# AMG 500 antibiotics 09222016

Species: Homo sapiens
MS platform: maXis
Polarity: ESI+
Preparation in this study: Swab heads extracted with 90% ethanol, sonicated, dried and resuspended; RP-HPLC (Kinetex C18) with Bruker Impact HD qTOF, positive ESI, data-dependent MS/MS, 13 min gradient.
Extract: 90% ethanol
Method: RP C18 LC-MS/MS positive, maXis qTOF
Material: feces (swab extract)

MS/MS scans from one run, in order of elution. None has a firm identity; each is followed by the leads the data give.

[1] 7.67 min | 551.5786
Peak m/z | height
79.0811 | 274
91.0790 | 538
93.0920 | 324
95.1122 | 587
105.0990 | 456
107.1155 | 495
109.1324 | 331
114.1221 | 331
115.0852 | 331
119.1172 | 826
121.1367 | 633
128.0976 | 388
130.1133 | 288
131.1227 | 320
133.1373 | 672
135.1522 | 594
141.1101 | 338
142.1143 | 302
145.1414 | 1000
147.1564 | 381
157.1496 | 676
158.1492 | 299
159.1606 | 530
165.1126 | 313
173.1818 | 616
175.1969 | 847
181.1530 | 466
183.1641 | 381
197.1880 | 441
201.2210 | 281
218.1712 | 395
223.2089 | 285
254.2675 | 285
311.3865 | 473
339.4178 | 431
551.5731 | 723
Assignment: Fragments with one fitting formula: 159.1606 C7H19N4+, 119.1172 C5H15N2O+.

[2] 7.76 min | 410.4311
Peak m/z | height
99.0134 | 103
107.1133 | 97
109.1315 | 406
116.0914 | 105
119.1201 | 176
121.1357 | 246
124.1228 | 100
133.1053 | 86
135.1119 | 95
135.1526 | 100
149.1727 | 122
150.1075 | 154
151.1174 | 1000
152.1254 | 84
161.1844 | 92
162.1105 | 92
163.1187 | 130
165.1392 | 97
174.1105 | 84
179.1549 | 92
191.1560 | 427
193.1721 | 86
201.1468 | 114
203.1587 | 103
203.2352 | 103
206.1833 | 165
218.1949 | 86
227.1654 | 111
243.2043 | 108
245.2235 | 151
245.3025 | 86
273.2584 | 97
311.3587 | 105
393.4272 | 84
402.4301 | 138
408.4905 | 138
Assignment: Fragments with one fitting formula: 165.1392 C10H17N2+, 135.1119 C5H15N2O2+.

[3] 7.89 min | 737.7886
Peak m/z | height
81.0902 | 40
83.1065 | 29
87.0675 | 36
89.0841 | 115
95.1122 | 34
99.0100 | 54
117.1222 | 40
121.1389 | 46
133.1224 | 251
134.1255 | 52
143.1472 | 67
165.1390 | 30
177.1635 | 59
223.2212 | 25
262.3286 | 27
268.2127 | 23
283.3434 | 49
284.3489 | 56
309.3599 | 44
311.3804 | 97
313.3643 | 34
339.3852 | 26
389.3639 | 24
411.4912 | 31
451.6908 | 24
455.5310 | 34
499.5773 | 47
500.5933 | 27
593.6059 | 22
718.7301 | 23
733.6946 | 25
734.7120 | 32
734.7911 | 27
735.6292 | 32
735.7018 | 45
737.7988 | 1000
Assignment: Fragments with one fitting formula: 165.1390 C10H17N2+, 133.1224 C7H17O2+.

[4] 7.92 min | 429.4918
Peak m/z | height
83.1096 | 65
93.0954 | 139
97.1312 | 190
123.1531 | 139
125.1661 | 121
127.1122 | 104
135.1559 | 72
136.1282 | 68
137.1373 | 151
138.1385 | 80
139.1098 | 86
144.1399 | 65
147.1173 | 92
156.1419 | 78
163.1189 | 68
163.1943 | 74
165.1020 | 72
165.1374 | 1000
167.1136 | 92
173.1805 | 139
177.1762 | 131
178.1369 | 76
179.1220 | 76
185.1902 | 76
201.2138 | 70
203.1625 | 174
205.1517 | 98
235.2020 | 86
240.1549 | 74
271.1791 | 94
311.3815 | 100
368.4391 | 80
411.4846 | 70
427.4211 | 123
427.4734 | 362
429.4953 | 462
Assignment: Fragments with one fitting formula: 147.1173 C11H15+, 127.1122 C8H15O+.

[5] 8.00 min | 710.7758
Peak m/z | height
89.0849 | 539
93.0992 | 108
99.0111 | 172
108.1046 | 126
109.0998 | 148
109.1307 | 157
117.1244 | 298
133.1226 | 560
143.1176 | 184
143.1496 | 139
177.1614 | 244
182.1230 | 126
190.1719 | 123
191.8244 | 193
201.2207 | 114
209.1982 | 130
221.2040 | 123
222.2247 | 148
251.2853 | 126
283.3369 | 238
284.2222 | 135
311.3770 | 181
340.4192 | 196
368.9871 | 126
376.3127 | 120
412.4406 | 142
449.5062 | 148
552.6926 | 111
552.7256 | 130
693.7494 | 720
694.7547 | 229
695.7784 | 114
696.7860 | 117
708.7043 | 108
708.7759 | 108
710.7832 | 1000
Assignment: Losses from the precursor: NH3 to 693.7494. Fragments with one fitting formula: 133.1226 C7H17O2+.

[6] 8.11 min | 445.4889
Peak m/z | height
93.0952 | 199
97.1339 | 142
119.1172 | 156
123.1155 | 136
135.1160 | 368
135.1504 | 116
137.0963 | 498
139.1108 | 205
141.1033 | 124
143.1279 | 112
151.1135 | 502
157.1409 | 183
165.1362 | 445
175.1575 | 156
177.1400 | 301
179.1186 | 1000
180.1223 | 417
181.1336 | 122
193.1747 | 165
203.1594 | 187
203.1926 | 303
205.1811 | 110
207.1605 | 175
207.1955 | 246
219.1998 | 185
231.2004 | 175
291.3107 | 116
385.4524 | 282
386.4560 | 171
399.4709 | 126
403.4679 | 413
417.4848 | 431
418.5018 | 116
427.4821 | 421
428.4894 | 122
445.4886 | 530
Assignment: Fragments with one fitting formula: 137.0963 C9H13O+, 135.1160 C10H15+, 119.1172 C5H15N2O+.

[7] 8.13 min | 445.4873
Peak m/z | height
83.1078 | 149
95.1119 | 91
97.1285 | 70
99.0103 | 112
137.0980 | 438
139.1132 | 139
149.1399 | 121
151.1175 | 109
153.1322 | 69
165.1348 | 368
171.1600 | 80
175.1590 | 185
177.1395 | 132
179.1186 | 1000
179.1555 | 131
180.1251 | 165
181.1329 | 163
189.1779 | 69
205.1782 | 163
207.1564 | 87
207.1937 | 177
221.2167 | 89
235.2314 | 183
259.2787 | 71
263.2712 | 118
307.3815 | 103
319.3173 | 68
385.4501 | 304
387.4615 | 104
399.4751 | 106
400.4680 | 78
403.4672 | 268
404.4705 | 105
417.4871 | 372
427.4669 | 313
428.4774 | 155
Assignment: Fragments with one fitting formula: 149.1399 C5H17N4O+.

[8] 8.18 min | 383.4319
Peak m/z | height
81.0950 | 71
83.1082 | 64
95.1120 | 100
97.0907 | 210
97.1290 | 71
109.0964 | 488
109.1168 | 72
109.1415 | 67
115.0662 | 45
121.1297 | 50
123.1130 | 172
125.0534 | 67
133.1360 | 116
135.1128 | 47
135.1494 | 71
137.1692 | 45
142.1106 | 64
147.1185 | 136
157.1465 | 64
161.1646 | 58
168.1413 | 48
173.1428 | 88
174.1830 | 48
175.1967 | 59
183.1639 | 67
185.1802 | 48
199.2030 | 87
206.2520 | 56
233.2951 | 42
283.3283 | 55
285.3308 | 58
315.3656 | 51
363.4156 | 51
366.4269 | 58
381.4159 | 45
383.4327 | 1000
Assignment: Fragments with one fitting formula: 161.1646 C8H21N2O+.
